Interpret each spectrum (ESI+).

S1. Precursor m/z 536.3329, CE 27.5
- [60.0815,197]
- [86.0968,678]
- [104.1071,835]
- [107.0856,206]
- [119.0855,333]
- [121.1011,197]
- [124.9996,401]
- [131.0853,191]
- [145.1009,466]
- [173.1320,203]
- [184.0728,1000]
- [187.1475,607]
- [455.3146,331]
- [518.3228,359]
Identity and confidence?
Best ion formula, uncertain: C26H51NO8P+.
Peaks:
- 60.0815 = C3H10N+
- 86.0968 = C5H12N+
- 104.1071 = C5H14NO+
- 107.0856 = C8H11+
- 119.0855 = C9H11+
- 121.1011 = C9H13+
- 124.9996 = C2H6O4P+
- 131.0853 = C10H11+
- 145.1009 = C11H13+
- 173.1320 = C13H17+
- 184.0728 = C5H15NO4P+
- 187.1475 = C14H19+
- 455.3146 = C25H46NO4P+•
- 518.3228 = C26H49NO7P+ (loss of H2O)

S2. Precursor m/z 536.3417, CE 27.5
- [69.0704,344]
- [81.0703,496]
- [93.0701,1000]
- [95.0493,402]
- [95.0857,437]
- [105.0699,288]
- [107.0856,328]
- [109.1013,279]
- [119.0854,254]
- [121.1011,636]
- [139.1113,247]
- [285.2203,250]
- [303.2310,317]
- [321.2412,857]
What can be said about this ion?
Ion C26H50NO10+, likely [M+NH4]+ of C26H46O10; structure open.
Peaks:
- 69.0704 = C5H9+
- 81.0703 = C6H9+
- 93.0701 = C7H9+
- 95.0493 = C6H7O+
- 95.0857 = C7H11+
- 105.0699 = C8H9+
- 107.0856 = C8H11+
- 109.1013 = C8H13+
- 119.0854 = C9H11+
- 121.1011 = C9H13+
- 139.1113 = C9H15O+
- 285.2203 = C20H29O+

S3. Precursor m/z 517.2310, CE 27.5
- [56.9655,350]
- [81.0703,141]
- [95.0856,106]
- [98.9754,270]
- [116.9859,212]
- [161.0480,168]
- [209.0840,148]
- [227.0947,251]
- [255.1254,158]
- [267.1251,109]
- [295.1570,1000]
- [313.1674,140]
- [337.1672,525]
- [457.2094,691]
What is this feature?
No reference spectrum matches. Formula: undetermined. Losses from the precursor: C2H4O2 to 457.2094, C6H12O6 to 337.1672. Fragments with one fitting formula: 95.0856 C7H11+, 81.0703 C6H9+.

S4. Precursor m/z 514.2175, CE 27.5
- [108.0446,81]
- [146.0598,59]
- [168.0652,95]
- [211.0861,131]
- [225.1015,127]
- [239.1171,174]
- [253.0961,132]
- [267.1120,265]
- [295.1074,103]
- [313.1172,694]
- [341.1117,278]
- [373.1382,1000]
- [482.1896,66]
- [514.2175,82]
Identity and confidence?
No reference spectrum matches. Tentative formulas, best first: C26H32N3O8+, score 0.72. If right, neutral C26H31N3O8, [M+H]+. Under C26H32N3O8+: fragment formulas: 373.1382 C19H21N2O6+, 341.1117 C18H17N2O5+, 313.1172 C17H17N2O4+, 295.1074 C17H15N2O3+, 267.1120 C16H15N2O2+, 253.0961 C15H13N2O2+, 239.1171 C15H15N2O+, 225.1015 C14H13N2O+, 211.0861 C13H11N2O+, 168.0652 C8H10NO3+, 146.0598 C9H8NO+, 108.0446 C6H6NO+.

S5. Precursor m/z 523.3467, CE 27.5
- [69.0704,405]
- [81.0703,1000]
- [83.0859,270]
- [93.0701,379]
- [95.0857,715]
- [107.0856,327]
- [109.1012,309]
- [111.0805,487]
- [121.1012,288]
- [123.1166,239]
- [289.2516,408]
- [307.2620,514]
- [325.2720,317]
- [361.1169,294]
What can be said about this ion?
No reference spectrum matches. Formula: undetermined. Fragments with one fitting formula: 123.1166 C9H15+, 121.1012 C9H13+, 111.0805 C7H11O+, 109.1012 C8H13+, 107.0856 C8H11+, 95.0857 C7H11+, 93.0701 C7H9+, 83.0859 C6H11+, 81.0703 C6H9+.

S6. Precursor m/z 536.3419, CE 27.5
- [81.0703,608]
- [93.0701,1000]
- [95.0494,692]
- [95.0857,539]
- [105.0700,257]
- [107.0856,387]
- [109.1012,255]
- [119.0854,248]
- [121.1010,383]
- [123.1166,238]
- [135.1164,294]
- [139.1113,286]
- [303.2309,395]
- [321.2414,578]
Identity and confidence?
Ion C26H50NO10+, likely [M+NH4]+ of C26H46O10; structure open.
Peaks:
- 81.0703 = C6H9+
- 93.0701 = C7H9+
- 95.0494 = C6H7O+
- 95.0857 = C7H11+
- 105.0700 = C8H9+
- 107.0856 = C8H11+
- 109.1012 = C8H13+
- 119.0854 = C9H11+
- 121.1010 = C9H13+
- 123.1166 = C9H15+
- 135.1164 = C10H15+
- 139.1113 = C9H15O+

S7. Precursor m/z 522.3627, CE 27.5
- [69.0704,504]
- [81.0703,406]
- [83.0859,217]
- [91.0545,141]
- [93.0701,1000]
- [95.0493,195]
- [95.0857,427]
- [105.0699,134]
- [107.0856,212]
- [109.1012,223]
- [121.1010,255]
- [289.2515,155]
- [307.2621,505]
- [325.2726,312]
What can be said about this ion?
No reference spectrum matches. Formula: undetermined. Fragments with one fitting formula: 121.1010 C9H13+, 109.1012 C8H13+, 107.0856 C8H11+, 105.0699 C8H9+, 95.0857 C7H11+, 95.0493 C6H7O+, 93.0701 C7H9+, 91.0545 C7H7+, 83.0859 C6H11+, 81.0703 C6H9+.

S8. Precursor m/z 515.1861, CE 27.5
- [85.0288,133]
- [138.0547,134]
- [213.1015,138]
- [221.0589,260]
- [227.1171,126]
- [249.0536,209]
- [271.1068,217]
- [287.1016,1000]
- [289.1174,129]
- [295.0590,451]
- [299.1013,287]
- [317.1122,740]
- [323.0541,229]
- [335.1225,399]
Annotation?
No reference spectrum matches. Formula: undetermined. Losses from the precursor: C6H12O6 to 335.1225. Fragments with one fitting formula: 138.0547 C7H8NO2+, 85.0288 C4H5O2+.

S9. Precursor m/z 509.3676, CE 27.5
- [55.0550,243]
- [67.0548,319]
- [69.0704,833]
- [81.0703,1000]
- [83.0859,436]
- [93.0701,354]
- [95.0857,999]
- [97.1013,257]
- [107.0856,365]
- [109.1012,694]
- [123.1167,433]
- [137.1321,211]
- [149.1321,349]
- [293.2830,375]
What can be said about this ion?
Best ion formula, uncertain: C26H53O9+.
Peaks:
- 55.0550 = C4H7+
- 67.0548 = C5H7+
- 69.0704 = C5H9+
- 81.0703 = C6H9+
- 83.0859 = C6H11+
- 93.0701 = C7H9+
- 95.0857 = C7H11+
- 97.1013 = C7H13+
- 107.0856 = C8H11+
- 109.1012 = C8H13+
- 123.1167 = C9H15+
- 137.1321 = C10H17+
- 149.1321 = C11H17+

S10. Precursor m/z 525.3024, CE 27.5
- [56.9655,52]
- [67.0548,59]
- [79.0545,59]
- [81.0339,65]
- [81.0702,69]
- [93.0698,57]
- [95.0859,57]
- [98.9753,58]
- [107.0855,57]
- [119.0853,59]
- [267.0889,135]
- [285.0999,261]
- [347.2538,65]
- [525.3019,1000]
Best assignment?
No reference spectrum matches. Formula: undetermined. Fragments with one fitting formula: 119.0853 C9H11+, 107.0855 C8H11+, 95.0859 C7H11+, 93.0698 C7H9+, 81.0702 C6H9+, 81.0339 C5H5O+, 79.0545 C6H7+.

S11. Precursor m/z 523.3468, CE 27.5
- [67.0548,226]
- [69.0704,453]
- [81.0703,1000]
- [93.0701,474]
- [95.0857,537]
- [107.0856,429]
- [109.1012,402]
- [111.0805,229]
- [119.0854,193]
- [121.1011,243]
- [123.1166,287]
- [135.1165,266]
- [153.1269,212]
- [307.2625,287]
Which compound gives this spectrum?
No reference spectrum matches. Tentative formulas, best first: C26H51O10+, score 0.55. If right, neutral C26H50O10, [M+H]+. Under C26H51O10+: peaks explained: 153.1269 C10H17O+, 135.1165 C10H15+, 123.1166 C9H15+, 121.1011 C9H13+, 119.0854 C9H11+, 111.0805 C7H11O+, 109.1012 C8H13+, 107.0856 C8H11+, 95.0857 C7H11+, 93.0701 C7H9+, 81.0703 C6H9+, 69.0704 C5H9+, 67.0548 C5H7+.

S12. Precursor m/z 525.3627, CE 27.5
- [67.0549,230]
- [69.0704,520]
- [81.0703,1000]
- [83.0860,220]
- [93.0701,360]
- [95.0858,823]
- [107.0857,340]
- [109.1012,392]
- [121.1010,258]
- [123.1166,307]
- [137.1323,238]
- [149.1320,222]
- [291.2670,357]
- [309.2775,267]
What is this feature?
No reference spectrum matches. Formula: undetermined. Fragments with one fitting formula: 149.1320 C11H17+, 137.1323 C10H17+, 123.1166 C9H15+, 121.1010 C9H13+, 109.1012 C8H13+, 107.0857 C8H11+, 95.0858 C7H11+, 93.0701 C7H9+, 83.0860 C6H11+, 81.0703 C6H9+.

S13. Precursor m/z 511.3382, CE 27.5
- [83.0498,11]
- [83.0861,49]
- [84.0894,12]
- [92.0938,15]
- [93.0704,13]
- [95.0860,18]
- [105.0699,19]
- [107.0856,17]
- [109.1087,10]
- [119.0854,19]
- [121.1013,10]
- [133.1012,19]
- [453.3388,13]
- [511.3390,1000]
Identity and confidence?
Best ion formula, uncertain: C30H48NaO5+.
Peaks:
- 83.0498 = C5H7O+
- 83.0861 = C6H11+
- 93.0704 = C7H9+
- 95.0860 = C7H11+
- 105.0699 = C8H9+
- 107.0856 = C8H11+
- 119.0854 = C9H11+
- 121.1013 = C9H13+
- 133.1012 = C10H13+
- 511.3390 = C30H48NaO5+ (precursor)

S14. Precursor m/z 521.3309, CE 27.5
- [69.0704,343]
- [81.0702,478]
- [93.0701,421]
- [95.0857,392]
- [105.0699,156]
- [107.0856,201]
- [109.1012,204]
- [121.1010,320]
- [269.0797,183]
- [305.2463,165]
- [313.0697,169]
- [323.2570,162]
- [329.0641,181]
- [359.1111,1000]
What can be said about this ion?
Ion C26H49O10+, likely [M+H]+ of C26H48O10; structure open.
Peaks:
- 69.0704 = C5H9+
- 81.0702 = C6H9+
- 93.0701 = C7H9+
- 95.0857 = C7H11+
- 105.0699 = C8H9+
- 107.0856 = C8H11+
- 109.1012 = C8H13+
- 121.1010 = C9H13+
- 323.2570 = C20H35O3+

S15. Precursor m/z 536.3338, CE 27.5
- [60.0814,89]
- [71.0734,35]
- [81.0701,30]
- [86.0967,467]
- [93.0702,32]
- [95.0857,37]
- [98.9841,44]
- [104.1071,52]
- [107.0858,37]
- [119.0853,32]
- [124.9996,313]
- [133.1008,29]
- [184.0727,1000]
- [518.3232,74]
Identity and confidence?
Ion C26H51NO8P+, likely [M+H]+ of C26H50NO8P; structure open. Likely class: Glycerophospholipids.
Peaks:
- 60.0814 = C3H10N+
- 86.0967 = C5H12N+
- 98.9841 = H4O4P+
- 104.1071 = C5H14NO+
- 124.9996 = C2H6O4P+
- 184.0727 = C5H15NO4P+
- 518.3232 = C26H49NO7P+ (loss of H2O)

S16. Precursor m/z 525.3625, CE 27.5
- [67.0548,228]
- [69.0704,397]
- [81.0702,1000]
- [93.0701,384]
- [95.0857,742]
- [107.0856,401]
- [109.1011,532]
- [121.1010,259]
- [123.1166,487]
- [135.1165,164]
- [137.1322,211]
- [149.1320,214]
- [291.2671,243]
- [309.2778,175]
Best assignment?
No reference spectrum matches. Tentative formulas, best first: C26H53O10+, score 0.63. If right, neutral C26H52O10, [M+H]+. Under C26H53O10+: main product ions: 149.1320 C11H17+, 137.1322 C10H17+, 135.1165 C10H15+, 123.1166 C9H15+, 121.1010 C9H13+, 109.1011 C8H13+, 107.0856 C8H11+, 95.0857 C7H11+, 93.0701 C7H9+, 81.0702 C6H9+, 69.0704 C5H9+, 67.0548 C5H7+.

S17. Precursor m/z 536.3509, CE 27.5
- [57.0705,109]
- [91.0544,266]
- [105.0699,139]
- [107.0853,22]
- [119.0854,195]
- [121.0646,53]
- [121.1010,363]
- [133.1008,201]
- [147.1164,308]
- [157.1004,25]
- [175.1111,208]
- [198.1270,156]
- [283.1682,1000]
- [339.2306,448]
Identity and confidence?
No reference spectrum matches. Tentative formulas, best first: C37H46NO2+, score 0.61; C29H50N3O4S+, score 0.16. Under C37H46NO2+: main product ions: 339.2306 C23H31O2+, 283.1682 C19H23O2+, 198.1270 C14H16N+, 175.1111 C12H15O+, 147.1164 C11H15+, 133.1008 C10H13+, 121.1010 C9H13+, 121.0646 C8H9O+, 119.0854 C9H11+, 105.0699 C8H9+, 91.0544 C7H7+, 57.0705 C4H9+.

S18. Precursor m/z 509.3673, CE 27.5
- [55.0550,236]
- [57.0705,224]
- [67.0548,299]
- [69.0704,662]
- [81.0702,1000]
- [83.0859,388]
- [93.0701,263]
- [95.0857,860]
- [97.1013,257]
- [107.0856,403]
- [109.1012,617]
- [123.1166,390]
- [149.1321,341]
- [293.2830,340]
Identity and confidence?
Best ion formula, uncertain: C26H53O9+.
Peaks:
- 55.0550 = C4H7+
- 57.0705 = C4H9+
- 67.0548 = C5H7+
- 69.0704 = C5H9+
- 81.0702 = C6H9+
- 83.0859 = C6H11+
- 93.0701 = C7H9+
- 95.0857 = C7H11+
- 97.1013 = C7H13+
- 107.0856 = C8H11+
- 109.1012 = C8H13+
- 123.1166 = C9H15+
- 149.1321 = C11H17+

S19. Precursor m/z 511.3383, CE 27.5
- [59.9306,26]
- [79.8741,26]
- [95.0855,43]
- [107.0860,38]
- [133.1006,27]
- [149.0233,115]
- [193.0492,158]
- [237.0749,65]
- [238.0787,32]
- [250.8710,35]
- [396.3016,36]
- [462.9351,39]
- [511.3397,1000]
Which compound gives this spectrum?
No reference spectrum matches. Tentative formulas, best first: C30H48NaO5+, score 0.16. Fragments with one fitting formula: 133.1006 C10H13+, 107.0860 C8H11+, 95.0855 C7H11+.

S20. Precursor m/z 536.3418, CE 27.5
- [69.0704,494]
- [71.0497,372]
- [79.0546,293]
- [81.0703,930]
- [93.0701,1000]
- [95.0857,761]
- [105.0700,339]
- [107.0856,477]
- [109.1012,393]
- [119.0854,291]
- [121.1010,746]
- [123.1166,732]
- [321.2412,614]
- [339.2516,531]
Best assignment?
Ion C26H50NO10+, likely [M+NH4]+ of C26H46O10; structure open.
Peaks:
- 69.0704 = C5H9+
- 71.0497 = C4H7O+
- 79.0546 = C6H7+
- 81.0703 = C6H9+
- 93.0701 = C7H9+
- 95.0857 = C7H11+
- 105.0700 = C8H9+
- 107.0856 = C8H11+
- 109.1012 = C8H13+
- 119.0854 = C9H11+
- 121.1010 = C9H13+
- 123.1166 = C9H15+
- 339.2516 = C20H35O4+

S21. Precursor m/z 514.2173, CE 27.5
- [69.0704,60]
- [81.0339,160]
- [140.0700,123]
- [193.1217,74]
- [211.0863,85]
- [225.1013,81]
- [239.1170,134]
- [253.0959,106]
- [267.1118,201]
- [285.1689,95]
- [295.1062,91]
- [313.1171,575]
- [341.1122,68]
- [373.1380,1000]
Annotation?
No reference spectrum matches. Formula: undetermined. Fragments with one fitting formula: 140.0700 C7H10NO2+, 81.0339 C5H5O+, 69.0704 C5H9+.

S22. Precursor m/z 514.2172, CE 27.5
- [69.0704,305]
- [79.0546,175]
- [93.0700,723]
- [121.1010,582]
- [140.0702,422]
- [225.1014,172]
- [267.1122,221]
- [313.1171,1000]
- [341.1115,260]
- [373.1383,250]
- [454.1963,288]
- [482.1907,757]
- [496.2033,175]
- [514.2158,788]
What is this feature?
Ion C26H32N3O8+, likely [M+H]+ of C26H31N3O8; structure open.
Peaks:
- 69.0704 = C5H9+
- 79.0546 = C6H7+
- 93.0700 = C7H9+
- 121.1010 = C9H13+
- 140.0702 = C7H10NO2+
- 225.1014 = C14H13N2O+
- 267.1122 = C16H15N2O2+
- 313.1171 = C17H17N2O4+
- 341.1115 = C15H19NO8+•
- 373.1383 = C19H21N2O6+
- 454.1963 = C24H28N3O6+ (loss of C2H4O2)
- 482.1907 = C25H28N3O7+ (loss of CH4O)
- 514.2158 = C26H32N3O8+ (precursor)

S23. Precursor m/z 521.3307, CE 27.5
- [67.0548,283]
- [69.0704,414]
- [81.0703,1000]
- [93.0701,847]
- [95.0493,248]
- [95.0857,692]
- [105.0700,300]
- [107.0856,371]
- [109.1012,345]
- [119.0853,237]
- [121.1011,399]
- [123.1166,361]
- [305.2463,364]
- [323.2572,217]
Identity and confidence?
Ion C26H49O10+, likely [M+H]+ of C26H48O10; structure open.
Peaks:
- 67.0548 = C5H7+
- 69.0704 = C5H9+
- 81.0703 = C6H9+
- 93.0701 = C7H9+
- 95.0493 = C6H7O+
- 95.0857 = C7H11+
- 105.0700 = C8H9+
- 107.0856 = C8H11+
- 109.1012 = C8H13+
- 119.0853 = C9H11+
- 121.1011 = C9H13+
- 123.1166 = C9H15+
- 323.2572 = C20H35O3+

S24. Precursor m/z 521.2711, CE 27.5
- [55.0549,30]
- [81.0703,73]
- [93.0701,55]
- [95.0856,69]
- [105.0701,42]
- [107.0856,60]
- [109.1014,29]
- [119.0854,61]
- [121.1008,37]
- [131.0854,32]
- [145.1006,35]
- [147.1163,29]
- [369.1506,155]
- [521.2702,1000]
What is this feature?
Best ion formula, uncertain: C26H42NaO9+.
Peaks:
- 55.0549 = C4H7+
- 81.0703 = C6H9+
- 93.0701 = C7H9+
- 95.0856 = C7H11+
- 105.0701 = C8H9+
- 107.0856 = C8H11+
- 109.1014 = C8H13+
- 119.0854 = C9H11+
- 121.1008 = C9H13+
- 131.0854 = C10H11+
- 145.1006 = C11H13+
- 147.1163 = C11H15+
- 369.1506 = C16H26NaO8+
- 521.2702 = C26H42NaO9+ (precursor)

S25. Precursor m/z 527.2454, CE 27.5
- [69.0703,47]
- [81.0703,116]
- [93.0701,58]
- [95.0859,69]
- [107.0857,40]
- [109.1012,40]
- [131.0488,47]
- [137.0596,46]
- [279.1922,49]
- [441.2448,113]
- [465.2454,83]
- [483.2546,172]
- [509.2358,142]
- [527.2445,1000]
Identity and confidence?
Ion C24H40NaO11+, likely [M+Na]+ of C24H40O11; structure open.
Peaks:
- 69.0703 = C5H9+
- 81.0703 = C6H9+
- 93.0701 = C7H9+
- 95.0859 = C7H11+
- 107.0857 = C8H11+
- 109.1012 = C8H13+
- 131.0488 = C9H7O+
- 137.0596 = C8H9O2+
- 279.1922 = C15H28NaO3+
- 441.2448 = C21H38NaO8+ (loss of C3H2O3)
- 465.2454 = C23H38NaO8+ (loss of CH2O3)
- 483.2546 = C23H40NaO9+ (loss of CO2)
- 509.2358 = C24H38NaO10+ (loss of H2O)
- 527.2445 = C24H40NaO11+ (precursor)

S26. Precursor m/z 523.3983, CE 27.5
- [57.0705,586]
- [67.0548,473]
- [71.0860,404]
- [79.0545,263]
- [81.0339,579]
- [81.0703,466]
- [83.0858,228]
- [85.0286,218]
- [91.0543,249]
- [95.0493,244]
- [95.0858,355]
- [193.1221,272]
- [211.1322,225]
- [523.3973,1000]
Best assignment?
Best ion formula, uncertain: C31H55O6+.
Peaks:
- 57.0705 = C4H9+
- 67.0548 = C5H7+
- 71.0860 = C5H11+
- 79.0545 = C6H7+
- 81.0339 = C5H5O+
- 81.0703 = C6H9+
- 83.0858 = C6H11+
- 85.0286 = C4H5O2+
- 91.0543 = C7H7+
- 95.0493 = C6H7O+
- 95.0858 = C7H11+
- 193.1221 = C12H17O2+
- 211.1322 = C12H19O3+
- 523.3973 = C31H55O6+ (precursor)

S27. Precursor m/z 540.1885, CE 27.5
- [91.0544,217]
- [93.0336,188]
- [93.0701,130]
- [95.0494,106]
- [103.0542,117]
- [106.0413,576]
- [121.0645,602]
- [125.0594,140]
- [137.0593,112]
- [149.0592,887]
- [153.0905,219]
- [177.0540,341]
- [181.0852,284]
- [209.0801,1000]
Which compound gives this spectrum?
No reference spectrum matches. Tentative formulas, best first: C25H34NO10S+, score 0.39; C19H35NNaO15+, score 0.14. Fragments with one fitting formula: 125.0594 C7H9O2+, 121.0645 C8H9O+, 103.0542 C8H7+, 95.0494 C6H7O+, 93.0701 C7H9+, 93.0336 C6H5O+, 91.0544 C7H7+. Often a marker: 91.0544 (benzyl or tropylium); isomers are possible.

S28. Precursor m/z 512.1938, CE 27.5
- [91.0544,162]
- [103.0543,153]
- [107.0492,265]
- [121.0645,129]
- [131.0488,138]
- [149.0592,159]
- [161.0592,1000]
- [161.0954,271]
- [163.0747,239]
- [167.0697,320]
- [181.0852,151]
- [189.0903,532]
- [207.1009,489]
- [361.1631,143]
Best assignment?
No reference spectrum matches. Tentative formulas, best first: C24H34NO9S+, score 0.79. Under C24H34NO9S+: fragment formulas: 361.1631 C20H25O6+, 207.1009 C12H15O3+, 189.0903 C12H13O2+, 181.0852 C10H13O3+, 167.0697 C9H11O3+, 163.0747 C10H11O2+, 161.0954 C11H13O+, 161.0592 C10H9O2+, 149.0592 C9H9O2+, 131.0488 C9H7O+, 121.0645 C8H9O+, 107.0492 C7H7O+, 103.0543 C8H7+, 91.0544 C7H7+.

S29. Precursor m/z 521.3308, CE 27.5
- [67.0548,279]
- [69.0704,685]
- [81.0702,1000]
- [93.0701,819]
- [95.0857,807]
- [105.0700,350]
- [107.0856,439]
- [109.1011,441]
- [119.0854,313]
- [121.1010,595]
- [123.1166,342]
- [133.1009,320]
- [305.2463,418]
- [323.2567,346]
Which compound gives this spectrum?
Ion C26H49O10+, likely [M+H]+ of C26H48O10; structure open.
Peaks:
- 67.0548 = C5H7+
- 69.0704 = C5H9+
- 81.0702 = C6H9+
- 93.0701 = C7H9+
- 95.0857 = C7H11+
- 105.0700 = C8H9+
- 107.0856 = C8H11+
- 109.1011 = C8H13+
- 119.0854 = C9H11+
- 121.1010 = C9H13+
- 123.1166 = C9H15+
- 133.1009 = C10H13+
- 323.2567 = C20H35O3+

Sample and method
Species named by the depositors: Nerium oleander
Mass spectrometer: Q Exactive
Study: Reference metabolome of Nerium oleander, several tissues, redundant spectra removed
